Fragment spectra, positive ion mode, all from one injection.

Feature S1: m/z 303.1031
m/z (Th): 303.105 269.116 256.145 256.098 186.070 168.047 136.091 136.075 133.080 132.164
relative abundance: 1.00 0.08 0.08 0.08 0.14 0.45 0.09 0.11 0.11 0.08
Neutral losses: H2S to 269.116. Retention time: 2.3 min.

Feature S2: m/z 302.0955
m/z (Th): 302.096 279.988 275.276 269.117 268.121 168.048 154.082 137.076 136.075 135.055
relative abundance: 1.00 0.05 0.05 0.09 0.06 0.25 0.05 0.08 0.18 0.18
Best ion formula, uncertain: C15H16N3O2S+. Retention time: 2.3 min.

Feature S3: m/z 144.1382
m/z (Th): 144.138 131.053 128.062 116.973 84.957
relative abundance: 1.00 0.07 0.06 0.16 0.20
The ion is C8H18NO+. Retention time: 3.9 min.

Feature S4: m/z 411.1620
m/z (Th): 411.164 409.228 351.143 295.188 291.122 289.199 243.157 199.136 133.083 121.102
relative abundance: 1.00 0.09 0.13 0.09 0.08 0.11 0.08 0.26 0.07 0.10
Small ions: 121.102 C9H13+. Retention time: 3.9 min.

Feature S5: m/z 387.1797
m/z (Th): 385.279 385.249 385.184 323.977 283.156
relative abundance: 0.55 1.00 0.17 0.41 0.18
Best ion formula, uncertain: C22H27O6+. Retention time: 10.4 min.

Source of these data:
Organism: Homo sapiens
MS platform: maXis
Study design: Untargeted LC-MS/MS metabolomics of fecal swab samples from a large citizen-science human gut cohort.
Clinical group: unhealthy (not otherwise specified)
Extract: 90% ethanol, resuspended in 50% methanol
Material: feces
Project: AmericanGut3K dataset
